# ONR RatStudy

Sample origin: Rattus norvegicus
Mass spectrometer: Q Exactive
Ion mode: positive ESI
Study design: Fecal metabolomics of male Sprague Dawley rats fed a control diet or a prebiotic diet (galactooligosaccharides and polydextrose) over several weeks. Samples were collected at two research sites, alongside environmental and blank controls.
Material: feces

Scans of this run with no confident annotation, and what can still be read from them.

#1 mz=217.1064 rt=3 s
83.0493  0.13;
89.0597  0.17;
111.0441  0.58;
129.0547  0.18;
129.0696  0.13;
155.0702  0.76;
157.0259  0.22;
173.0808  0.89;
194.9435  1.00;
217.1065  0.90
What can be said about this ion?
Composition C10H17O5+; not identified further. A better scan would help confirm this. (p = 0.97)

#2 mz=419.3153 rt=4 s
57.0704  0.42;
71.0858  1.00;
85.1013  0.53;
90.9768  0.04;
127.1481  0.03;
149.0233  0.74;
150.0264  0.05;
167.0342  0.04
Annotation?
C26H43O4+; most likely C26H42O4 as [M+H]+. No structure assigned. (p = 0.98).
Ranked candidates for C26H42O4 [M+H]+: Diisononyl phthalate, CC(C)CCCCCCOC(=O)c1ccccc1C(=O)OCCCCCCC(C)C 0.30; Bis(3,5,5-trimethylhexyl) phthalate, CC(CCOC(=O)c1ccccc1C(=O)OCCC(C)CC(C)(C)C)CC(C)(C)C 0.05; bis(2,4-dimethylheptyl) benzene-1,2-dicarboxylate, CCCC(C)CC(C)COC(=O)c1ccccc1C(=O)OCC(C)CC(C)CCC 0.03; other 0.62

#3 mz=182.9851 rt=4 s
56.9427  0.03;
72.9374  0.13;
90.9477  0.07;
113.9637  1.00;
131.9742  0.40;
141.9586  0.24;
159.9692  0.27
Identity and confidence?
Likely inorganic or metal-containing ion. (p = 0.80)

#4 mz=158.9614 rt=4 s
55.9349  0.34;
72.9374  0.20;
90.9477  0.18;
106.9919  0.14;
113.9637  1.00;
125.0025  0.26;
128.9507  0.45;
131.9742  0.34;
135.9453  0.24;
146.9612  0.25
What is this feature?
Likely inorganic or metal-containing ion. (p = 0.80)

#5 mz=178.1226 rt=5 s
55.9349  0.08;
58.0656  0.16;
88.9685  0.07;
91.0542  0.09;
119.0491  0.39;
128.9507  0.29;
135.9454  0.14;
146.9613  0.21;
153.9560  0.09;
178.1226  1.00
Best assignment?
Tentatively trimethyl(phenacyl)azanium, C[N+](C)(C)CC(=O)c1ccccc1 or a related isomer (C11H16NO, [M]+).

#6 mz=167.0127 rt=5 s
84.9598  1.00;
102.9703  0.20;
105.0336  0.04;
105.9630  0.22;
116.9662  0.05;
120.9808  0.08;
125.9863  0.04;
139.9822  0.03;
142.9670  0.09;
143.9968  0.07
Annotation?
Likely inorganic or metal-containing ion. (p = 0.80)

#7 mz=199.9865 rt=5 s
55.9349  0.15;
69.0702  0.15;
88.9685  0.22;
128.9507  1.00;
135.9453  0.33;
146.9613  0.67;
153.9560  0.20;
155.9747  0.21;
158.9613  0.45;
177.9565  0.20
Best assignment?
Likely inorganic or metal-containing ion. (p = 0.80)

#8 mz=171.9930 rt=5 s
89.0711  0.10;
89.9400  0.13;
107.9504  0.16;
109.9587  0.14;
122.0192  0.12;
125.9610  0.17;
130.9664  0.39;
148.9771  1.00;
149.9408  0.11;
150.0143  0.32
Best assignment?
Likely inorganic or metal-containing ion. (p = 0.80)

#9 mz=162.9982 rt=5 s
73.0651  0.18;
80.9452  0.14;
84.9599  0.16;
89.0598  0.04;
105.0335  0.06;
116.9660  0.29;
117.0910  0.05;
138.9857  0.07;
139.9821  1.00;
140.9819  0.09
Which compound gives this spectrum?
Likely inorganic or metal-containing ion. (p = 0.80)

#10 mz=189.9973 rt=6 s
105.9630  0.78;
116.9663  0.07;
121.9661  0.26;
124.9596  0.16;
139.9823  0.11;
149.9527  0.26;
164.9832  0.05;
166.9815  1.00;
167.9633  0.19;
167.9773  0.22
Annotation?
Likely inorganic or metal-containing ion. (p = 0.80)

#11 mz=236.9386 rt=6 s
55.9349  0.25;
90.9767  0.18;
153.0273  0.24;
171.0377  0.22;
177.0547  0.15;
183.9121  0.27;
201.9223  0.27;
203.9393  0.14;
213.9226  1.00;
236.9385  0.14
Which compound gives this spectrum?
Likely inorganic or metal-containing ion. (p = 0.80)

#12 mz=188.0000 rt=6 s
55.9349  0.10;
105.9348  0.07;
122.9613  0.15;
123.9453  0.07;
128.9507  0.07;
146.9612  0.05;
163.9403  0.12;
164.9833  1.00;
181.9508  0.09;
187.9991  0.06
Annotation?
Likely inorganic or metal-containing ion. (p = 0.80)

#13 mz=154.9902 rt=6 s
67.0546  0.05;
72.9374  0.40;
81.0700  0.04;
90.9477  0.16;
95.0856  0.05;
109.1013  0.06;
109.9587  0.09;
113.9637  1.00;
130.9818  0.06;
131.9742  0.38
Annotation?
Likely inorganic or metal-containing ion. (p = 0.80)

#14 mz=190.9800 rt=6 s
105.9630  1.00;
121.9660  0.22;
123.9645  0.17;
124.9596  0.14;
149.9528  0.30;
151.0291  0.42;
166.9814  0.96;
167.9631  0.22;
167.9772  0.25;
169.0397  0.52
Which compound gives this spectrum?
Likely inorganic or metal-containing ion. (p = 0.80)

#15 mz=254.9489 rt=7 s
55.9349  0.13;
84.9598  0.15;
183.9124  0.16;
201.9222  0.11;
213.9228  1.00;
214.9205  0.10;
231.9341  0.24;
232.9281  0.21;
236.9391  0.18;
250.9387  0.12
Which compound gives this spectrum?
Likely inorganic or metal-containing ion. (p = 0.80)

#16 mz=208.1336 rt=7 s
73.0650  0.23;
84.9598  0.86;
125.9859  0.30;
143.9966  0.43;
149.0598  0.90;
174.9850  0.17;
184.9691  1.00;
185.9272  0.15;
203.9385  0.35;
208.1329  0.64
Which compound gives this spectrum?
Tentative composition C12H18NO2+. This spectrum alone may not be enough to confirm it. Much of the strong signal is not assigned to this ion.

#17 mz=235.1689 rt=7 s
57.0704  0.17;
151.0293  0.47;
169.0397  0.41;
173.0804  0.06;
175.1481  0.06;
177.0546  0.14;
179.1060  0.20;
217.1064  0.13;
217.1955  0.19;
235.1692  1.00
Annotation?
C15H23O2+; most likely C15H22O2 as [M+H]+. No structure assigned.

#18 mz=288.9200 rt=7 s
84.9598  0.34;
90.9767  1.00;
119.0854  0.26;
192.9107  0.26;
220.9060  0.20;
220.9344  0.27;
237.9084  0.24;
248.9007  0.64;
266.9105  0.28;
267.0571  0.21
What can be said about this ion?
Likely inorganic or metal-containing ion. (p = 0.80)

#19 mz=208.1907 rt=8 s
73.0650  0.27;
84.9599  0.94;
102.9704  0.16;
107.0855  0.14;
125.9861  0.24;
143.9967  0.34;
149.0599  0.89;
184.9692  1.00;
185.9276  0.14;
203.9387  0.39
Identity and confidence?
Tentative composition C10H26NO3+. This spectrum alone may not be enough to confirm it. Much of the strong signal is not assigned to this ion.

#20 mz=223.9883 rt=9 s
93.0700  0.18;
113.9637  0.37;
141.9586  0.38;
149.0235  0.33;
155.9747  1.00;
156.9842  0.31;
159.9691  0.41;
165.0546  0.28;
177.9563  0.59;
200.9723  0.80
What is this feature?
Likely inorganic or metal-containing ion. (p = 0.80)

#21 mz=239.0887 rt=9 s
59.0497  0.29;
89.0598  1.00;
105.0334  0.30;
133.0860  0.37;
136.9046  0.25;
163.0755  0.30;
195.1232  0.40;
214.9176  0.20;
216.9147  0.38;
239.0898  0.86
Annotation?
[M+Na]+ of C10H16O5; best candidate, uncertain: Lactone G (AA-DEG), O=C1CCCCC(=O)OCCOCCO1. This ion alone may not settle the call. (p = 0.54)

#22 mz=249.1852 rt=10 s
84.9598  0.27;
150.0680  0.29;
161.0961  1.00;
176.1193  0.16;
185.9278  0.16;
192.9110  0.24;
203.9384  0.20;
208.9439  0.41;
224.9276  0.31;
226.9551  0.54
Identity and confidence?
C16H25O2+; most likely C16H24O2 as [M+H]+. No structure assigned. Much of the strong signal is not assigned to this ion.

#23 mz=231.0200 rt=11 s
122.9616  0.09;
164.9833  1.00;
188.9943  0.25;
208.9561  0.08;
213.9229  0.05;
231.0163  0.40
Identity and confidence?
Likely inorganic or metal-containing ion. (p = 0.80)

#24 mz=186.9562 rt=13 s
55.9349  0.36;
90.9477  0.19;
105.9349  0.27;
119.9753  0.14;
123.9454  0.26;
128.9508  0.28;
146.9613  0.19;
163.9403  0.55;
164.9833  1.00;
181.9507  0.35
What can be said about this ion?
Likely inorganic or metal-containing ion. (p = 0.80)

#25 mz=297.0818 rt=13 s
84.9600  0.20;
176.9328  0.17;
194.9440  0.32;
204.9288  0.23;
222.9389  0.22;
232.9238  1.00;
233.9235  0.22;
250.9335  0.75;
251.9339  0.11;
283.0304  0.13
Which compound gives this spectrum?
Probably not a sample metabolite as such: iron adduct ion, FeC10H25O4S+. (p = 0.56)

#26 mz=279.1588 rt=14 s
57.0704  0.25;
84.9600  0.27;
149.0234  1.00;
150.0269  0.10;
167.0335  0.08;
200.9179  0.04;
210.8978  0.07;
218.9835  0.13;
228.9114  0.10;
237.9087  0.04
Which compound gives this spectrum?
Likely Diisobutyl phthalate, CC(C)COC(=O)c1ccccc1C(=O)OCC(C)C or a close isomer (C16H22O4, [M+H]+). (p = 0.76).
Ranked candidates for C16H22O4 [M+H]+: Dibutyl phthalate, CCCCOC(=O)c1ccccc1C(=O)OCCCC 0.30; Diisobutyl phthalate, CC(C)COC(=O)c1ccccc1C(=O)OCC(C)C 0.10; other 0.60

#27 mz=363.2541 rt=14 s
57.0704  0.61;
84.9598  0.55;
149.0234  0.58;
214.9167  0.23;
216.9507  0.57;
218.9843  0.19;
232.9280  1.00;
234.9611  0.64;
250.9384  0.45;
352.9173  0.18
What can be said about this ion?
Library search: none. Formula: undetermined. Low-mass fragments fit 57.0704 C4H9+.

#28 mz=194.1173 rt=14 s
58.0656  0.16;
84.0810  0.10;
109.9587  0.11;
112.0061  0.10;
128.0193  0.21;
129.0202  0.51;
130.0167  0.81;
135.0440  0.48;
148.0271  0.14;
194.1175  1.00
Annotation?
Tentative composition C11H16NO2+. Much of the strong signal is not assigned to this ion.

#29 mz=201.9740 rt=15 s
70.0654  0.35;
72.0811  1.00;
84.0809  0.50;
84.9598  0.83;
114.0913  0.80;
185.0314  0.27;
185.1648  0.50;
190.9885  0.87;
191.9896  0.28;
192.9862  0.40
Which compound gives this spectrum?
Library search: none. Formula: undetermined.

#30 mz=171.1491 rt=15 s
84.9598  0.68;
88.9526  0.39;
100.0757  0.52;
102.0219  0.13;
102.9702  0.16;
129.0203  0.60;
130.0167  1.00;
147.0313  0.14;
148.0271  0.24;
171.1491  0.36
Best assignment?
Tentative composition C9H19N2O+. A better scan would help confirm this. Much of the strong signal is not assigned to this ion.

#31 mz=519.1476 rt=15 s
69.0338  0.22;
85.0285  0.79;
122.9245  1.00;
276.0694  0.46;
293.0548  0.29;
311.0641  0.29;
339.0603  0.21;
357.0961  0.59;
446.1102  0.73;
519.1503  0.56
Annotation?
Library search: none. Formula: undetermined. Mass differences fit C6H10O5 to 357.0961. Low-mass fragments fit 85.0285 C4H5O2+.

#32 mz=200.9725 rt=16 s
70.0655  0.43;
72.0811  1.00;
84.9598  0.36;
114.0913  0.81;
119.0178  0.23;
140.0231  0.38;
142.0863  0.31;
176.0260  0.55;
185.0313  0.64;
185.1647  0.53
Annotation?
Tentative composition C7H2N2NaO2S+. This ion alone may not settle the call. Much of the strong signal is not assigned to this ion.

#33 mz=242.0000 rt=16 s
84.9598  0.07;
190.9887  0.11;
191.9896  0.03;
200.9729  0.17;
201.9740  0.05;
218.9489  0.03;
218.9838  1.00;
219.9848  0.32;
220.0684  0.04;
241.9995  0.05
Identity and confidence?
Likely inorganic or metal-containing ion. (p = 0.80)

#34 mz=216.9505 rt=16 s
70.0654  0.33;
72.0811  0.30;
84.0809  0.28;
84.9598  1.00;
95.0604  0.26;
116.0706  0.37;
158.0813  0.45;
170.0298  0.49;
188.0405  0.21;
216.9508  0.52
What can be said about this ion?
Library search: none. Formula: undetermined.
